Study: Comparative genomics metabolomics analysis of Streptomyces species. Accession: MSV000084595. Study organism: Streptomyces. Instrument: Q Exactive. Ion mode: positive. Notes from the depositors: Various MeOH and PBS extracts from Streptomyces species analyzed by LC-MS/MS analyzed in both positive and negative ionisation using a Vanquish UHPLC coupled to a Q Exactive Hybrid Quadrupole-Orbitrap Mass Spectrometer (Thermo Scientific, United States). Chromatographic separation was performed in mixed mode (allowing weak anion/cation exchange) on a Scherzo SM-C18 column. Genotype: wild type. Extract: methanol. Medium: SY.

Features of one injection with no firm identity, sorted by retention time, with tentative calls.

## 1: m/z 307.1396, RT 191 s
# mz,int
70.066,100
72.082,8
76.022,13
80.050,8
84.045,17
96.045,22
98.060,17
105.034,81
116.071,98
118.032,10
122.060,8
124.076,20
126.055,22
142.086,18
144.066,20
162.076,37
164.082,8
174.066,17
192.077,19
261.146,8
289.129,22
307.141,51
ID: Best ion formula, uncertain: C14H19N4O4+.
Peak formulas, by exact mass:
  70.066 C4H8N+
  72.082 C4H10N+
  80.050 C5H6N+
  84.045 C4H6NO+
  96.045 C5H6NO+
  98.060 C5H8NO+
  105.034 C7H5O+
  116.071 C5H10NO2+
  122.060 C7H8NO+
  124.076 C7H10NO+
  126.055 C6H8NO2+
  142.086 C7H12NO2+
  144.066 C6H10NO3+
  162.076 C6H12NO4+
  174.066 C9H8N3O+
  192.077 C9H10N3O2+
  289.129 C14H17N4O3+
  307.141 precursor

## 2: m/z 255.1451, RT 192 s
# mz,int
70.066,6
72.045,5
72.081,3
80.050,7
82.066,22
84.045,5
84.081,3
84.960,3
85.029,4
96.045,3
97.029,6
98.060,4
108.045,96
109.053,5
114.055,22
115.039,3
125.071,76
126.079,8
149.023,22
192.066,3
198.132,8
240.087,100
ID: Best ion formula, uncertain: C11H19N4O3+.
Peak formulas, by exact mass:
  70.066 C4H8N+
  72.045 C3H6NO+
  80.050 C5H6N+
  82.066 C5H8N+
  84.045 C4H6NO+
  97.029 C5H5O2+
  98.060 C5H8NO+
  108.045 C6H6NO+
  114.055 C5H8NO2+
  125.071 C6H9N2O+

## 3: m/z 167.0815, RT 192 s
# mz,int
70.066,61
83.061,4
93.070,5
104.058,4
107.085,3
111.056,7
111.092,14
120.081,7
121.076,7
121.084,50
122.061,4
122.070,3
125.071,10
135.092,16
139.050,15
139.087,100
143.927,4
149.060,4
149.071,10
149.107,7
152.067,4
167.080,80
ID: Mass differences fit CO to 139.087, C2H4 to 139.050, C2H2O to 125.071. By mass alone: 139.087 C7H11N2O+, 139.050 C6H7N2O2+, 135.092 C8H11N2+, 125.071 C6H9N2O+, 121.076 C7H9N2+, 120.081 C8H10N+, 111.092 C6H11N2+, 111.056 C5H7N2O+. No formula scored well. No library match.

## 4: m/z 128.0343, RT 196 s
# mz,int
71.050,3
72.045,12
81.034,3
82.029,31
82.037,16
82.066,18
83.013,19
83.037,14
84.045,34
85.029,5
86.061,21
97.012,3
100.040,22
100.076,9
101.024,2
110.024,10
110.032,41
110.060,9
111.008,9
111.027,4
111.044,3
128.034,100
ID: Ion C5H6NO3+, likely [M+H]+ of C5H5NO3; structure open.
Peak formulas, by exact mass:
  72.045 C3H6NO+
  82.029 C4H4NO+
  83.013 C4H3O2+
  84.045 C4H6NO+
  85.029 C4H5O2+
  100.040 C4H6NO2+
  101.024 C4H5O3+
  110.024 C5H4NO2+
  111.008 C5H3O3+
  128.034 precursor

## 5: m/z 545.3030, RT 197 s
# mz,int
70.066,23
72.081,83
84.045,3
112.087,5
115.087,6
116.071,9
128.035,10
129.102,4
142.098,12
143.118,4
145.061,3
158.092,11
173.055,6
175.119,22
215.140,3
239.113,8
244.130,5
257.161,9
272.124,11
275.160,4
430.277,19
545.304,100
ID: By mass alone: 158.092 C6H12N3O2+, 143.118 C7H15N2O+, 142.098 C6H12N3O+, 129.102 C6H13N2O+, 128.035 C5H6NO3+, 116.071 C5H10NO2+, 115.087 C5H11N2O+, 112.087 C5H10N3+. No formula scored well. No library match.

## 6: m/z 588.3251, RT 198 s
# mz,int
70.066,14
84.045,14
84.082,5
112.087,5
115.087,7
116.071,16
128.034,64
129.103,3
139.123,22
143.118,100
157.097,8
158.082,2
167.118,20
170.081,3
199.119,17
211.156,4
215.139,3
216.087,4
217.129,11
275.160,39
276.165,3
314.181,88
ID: Best ion formula, uncertain: C26H46N5O10+. The call may need more than this one scan.
Peak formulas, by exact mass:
  70.066 C4H8N+
  84.045 C4H6NO+
  84.082 C5H10N+
  112.087 C5H10N3+
  115.087 C5H11N2O+
  116.071 C5H10NO2+
  128.034 C5H6NO3+
  139.123 C8H15N2+
  143.118 C7H15N2O+
  157.097 C7H13N2O2+
  167.118 C9H15N2O+
  199.119 C8H15N4O2+
  217.129 C8H17N4O3+
  275.160 C12H23N2O5+
  314.181 C12H28NO8+

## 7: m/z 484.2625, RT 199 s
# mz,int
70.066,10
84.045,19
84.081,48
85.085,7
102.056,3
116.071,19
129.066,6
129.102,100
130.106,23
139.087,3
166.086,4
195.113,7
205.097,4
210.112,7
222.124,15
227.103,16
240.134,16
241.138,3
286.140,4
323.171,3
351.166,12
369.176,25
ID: By mass alone: 129.102 C6H13N2O+, 129.066 C5H9N2O2+, 116.071 C5H10NO2+, 84.081 C5H10N+, 84.045 C4H6NO+. Commonly read as 84.081 (lysine or pipecolate immonium), 84.045 (glutamate or glutamine fragment), though other structures fit. Tentative formulas, best first: C27H38N3O3S+ (77% of fragment height). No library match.

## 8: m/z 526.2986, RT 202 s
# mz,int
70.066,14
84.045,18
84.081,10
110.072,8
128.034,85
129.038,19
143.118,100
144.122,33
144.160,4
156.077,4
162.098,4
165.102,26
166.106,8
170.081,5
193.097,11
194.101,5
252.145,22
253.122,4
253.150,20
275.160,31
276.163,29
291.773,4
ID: By mass alone: 170.081 C8H12NO3+, 165.102 C9H13N2O+, 143.118 C7H15N2O+, 128.034 C5H6NO3+, 110.072 C5H8N3+, 84.081 C5H10N+. No formula scored well. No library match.

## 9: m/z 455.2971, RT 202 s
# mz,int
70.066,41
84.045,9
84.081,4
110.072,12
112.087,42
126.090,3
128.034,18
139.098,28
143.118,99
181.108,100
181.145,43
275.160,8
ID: By mass alone: 143.118 C7H15N2O+, 139.098 C6H11N4+, 128.034 C5H6NO3+, 112.087 C5H10N3+, 110.072 C5H8N3+, 84.045 C4H6NO+. Tentative formulas, best first: C21H39N6O5+ (89% of fragment height). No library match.

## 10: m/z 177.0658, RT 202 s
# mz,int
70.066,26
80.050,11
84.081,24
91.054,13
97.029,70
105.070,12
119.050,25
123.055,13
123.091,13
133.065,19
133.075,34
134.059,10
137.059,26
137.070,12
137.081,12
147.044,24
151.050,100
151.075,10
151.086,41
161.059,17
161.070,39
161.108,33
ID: Best ion formula, uncertain: C9H9N2O2+.
Peak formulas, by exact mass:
  80.050 C5H6N+
  91.054 C7H7+
  97.029 C5H5O2+
  105.070 C8H9+
  119.050 C8H7O+
  123.055 C6H7N2O+
  133.075 C8H9N2+
  134.059 C8H8NO+
  137.059 C8H9O2+
  151.050 C7H7N2O2+

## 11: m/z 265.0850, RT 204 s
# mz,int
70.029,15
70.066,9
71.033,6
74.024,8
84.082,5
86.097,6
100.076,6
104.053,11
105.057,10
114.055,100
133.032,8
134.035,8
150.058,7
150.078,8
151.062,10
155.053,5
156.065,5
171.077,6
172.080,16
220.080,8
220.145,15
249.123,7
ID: Best ion formula, uncertain: C9H17N2O5S+.
Peak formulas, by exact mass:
  70.029 C3H4NO+
  70.066 C4H8N+
  74.024 C2H4NO2+
  84.082 C5H10N+
  86.097 C5H12N+
  100.076 C5H10NO+
  104.053 C4H10NS+
  114.055 C5H8NO2+
  133.032 C5H9O2S+
  150.058 C5H12NO2S+
  155.053 C8H11OS+
  156.065 C7H10NO3+
  171.077 C7H11N2O3+
  172.080 C8H14NOS+

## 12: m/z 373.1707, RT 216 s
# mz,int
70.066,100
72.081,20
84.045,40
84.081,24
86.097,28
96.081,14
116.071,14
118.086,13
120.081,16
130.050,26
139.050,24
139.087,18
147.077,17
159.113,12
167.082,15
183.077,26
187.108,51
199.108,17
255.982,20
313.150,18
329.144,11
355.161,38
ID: Ion C15H25N4O7+, likely [M+H]+ of C15H24N4O7; structure open.
Peak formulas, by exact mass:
  70.066 C4H8N+
  72.081 C4H10N+
  84.045 C4H6NO+
  84.081 C5H10N+
  86.097 C5H12N+
  96.081 C6H10N+
  116.071 C5H10NO2+
  118.086 C5H12NO2+
  120.081 C8H10N+
  130.050 C5H8NO3+
  139.050 C6H7N2O2+
  139.087 C7H11N2O+
  147.077 C5H11N2O3+
  159.113 C7H15N2O2+
  167.082 C8H11N2O2+
  183.077 C8H11N2O3+
  187.108 C8H15N2O3+
  199.108 C9H15N2O3+
  313.150 C13H21N4O5+
  355.161 C15H23N4O6+

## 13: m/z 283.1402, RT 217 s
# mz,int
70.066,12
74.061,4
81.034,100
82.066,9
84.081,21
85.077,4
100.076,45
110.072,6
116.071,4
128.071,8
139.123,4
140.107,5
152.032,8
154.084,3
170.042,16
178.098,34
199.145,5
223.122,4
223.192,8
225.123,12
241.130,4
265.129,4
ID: Best ion formula, uncertain: C12H19N4O4+.
Peak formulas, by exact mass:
  70.066 C4H8N+
  81.034 C5H5O+
  82.066 C5H8N+
  84.081 C5H10N+
  85.077 C4H9N2+
  100.076 C5H10NO+
  110.072 C5H8N3+
  116.071 C5H10NO2+
  128.071 C6H10NO2+
  139.123 C8H15N2+
  140.107 C8H14NO+
  178.098 C9H12N3O+
  199.145 C10H19N2O2+
  225.123 C11H17N2O3+
  265.129 C12H17N4O3+

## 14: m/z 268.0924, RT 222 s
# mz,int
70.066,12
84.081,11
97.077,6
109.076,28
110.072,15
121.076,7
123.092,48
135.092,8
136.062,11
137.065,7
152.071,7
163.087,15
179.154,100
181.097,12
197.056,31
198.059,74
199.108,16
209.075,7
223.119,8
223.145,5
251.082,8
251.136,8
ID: By mass alone: 163.087 C9H11N2O+, 152.071 C8H10NO2+, 136.062 C5H6N5+, 135.092 C8H11N2+, 123.092 C7H11N2+, 121.076 C7H9N2+, 110.072 C5H8N3+, 109.076 C6H9N2+, 97.077 C5H9N2+, 84.081 C5H10N+. No formula scored well. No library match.

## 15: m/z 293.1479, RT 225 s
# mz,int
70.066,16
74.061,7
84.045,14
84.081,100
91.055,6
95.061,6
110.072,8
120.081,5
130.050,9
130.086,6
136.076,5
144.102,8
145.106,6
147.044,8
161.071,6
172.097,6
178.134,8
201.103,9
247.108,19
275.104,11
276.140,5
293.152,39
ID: Mass differences fit C2H6O to 247.108. By mass alone: 144.102 C7H14NO2+, 136.076 C8H10NO+, 130.086 C6H12NO2+, 130.050 C5H8NO3+, 120.081 C8H10N+, 110.072 C5H8N3+, 95.061 C5H7N2+, 91.055 C7H7+, 84.081 C5H10N+, 84.045 C4H6NO+. Commonly read as 84.081 (lysine or pipecolate immonium), though other structures fit. No formula scored well. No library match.

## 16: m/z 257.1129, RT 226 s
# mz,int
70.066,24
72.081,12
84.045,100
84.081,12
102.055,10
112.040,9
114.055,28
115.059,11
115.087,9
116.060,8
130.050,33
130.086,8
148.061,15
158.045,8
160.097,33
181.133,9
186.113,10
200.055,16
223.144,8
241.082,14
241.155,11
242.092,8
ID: Ion C11H17N2O5+, likely [M+H]+ of C11H16N2O5; structure open. Class: Carboxylic acids and derivatives.
Peak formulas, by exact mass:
  70.066 C4H8N+
  72.081 C4H10N+
  84.045 C4H6NO+
  84.081 C5H10N+
  102.055 C4H8NO2+
  112.040 C5H6NO2+
  114.055 C5H8NO2+
  115.087 C5H11N2O+
  130.050 C5H8NO3+
  130.086 C6H12NO2+
  148.061 C5H10NO4+
  158.045 C6H8NO4+
  160.097 C7H14NO3+
  186.113 C9H16NO3+
  200.055 C8H10NO5+
  241.082 C10H13N2O5+

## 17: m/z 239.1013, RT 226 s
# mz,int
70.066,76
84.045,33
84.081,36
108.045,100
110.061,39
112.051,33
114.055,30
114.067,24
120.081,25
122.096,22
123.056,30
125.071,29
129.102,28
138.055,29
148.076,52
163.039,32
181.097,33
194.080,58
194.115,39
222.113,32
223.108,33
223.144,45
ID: Mass differences fit CH3NO to 194.080. By mass alone: 148.076 C9H10NO+, 138.055 C7H8NO2+, 129.102 C6H13N2O+, 125.071 C6H9N2O+, 123.056 C6H7N2O+, 122.096 C8H12N+, 120.081 C8H10N+, 114.067 C4H8N3O+, 114.055 C5H8NO2+, 110.061 C6H8NO+, 108.045 C6H6NO+, 84.081 C5H10N+. Commonly read as 120.081 (phenylalanine immonium), 84.081 (lysine or pipecolate immonium), though other structures fit. No formula scored well. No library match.

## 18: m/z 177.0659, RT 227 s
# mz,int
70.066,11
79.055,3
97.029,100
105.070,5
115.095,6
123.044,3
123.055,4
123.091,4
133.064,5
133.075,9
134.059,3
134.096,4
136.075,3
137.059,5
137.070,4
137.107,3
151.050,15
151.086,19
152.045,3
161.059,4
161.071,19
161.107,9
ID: Best ion formula, uncertain: C9H9N2O2+.
Peak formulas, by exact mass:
  97.029 C5H5O2+
  105.070 C8H9+
  123.055 C6H7N2O+
  133.075 C8H9N2+
  137.059 C8H9O2+
  151.050 C7H7N2O2+

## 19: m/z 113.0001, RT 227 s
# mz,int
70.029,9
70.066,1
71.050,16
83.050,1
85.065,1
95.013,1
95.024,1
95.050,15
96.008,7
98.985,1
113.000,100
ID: No formula scored well. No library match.

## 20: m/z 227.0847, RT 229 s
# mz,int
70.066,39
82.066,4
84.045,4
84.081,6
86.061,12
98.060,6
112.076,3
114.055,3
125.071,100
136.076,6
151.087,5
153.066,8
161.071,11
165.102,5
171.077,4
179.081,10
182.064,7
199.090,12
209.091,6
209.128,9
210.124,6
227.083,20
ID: Best ion formula, uncertain: C10H15N2O2S+.
Peak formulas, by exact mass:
  70.066 C4H8N+
  84.081 C5H10N+
  86.061 C4H8NO+
  98.060 C5H8NO+
  125.071 C6H9N2O+
  136.076 C8H10NO+
  151.087 C8H11N2O+
  153.066 C7H9N2O2+
  161.071 C9H9N2O+
  165.102 C9H13N2O+
  179.081 C9H11N2O2+
  182.064 C9H12NOS+
  199.090 C9H15N2OS+
  227.083 precursor

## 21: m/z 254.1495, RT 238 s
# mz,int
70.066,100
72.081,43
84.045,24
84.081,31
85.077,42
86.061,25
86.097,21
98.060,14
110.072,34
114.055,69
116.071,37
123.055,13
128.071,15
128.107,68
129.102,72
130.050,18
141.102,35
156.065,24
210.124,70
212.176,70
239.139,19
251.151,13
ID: By mass alone: 156.065 C7H10NO3+, 141.102 C7H13N2O+, 130.050 C5H8NO3+, 129.102 C6H13N2O+, 128.107 C7H14NO+, 128.071 C6H10NO2+, 123.055 C6H7N2O+, 116.071 C5H10NO2+, 114.055 C5H8NO2+, 110.072 C5H8N3+, 98.060 C5H8NO+, 86.097 C5H12N+, 86.061 C4H8NO+, 85.077 C4H9N2+, 84.081 C5H10N+. Commonly read as 110.072 (histidine immonium), 86.097 (leucine or isoleucine immonium), 84.081 (lysine or pipecolate immonium), though other structures fit. No formula scored well. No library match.

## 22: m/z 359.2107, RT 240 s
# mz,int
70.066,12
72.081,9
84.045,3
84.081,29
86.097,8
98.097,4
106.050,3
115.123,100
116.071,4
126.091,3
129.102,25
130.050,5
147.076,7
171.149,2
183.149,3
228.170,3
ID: By mass alone: 147.076 C5H11N2O3+, 129.102 C6H13N2O+, 115.123 C6H15N2+, 86.097 C5H12N+, 84.081 C5H10N+. Commonly read as 84.081 (lysine or pipecolate immonium), though other structures fit. Tentative formulas, best first: C16H31N4O3S+ (88% of fragment height). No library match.
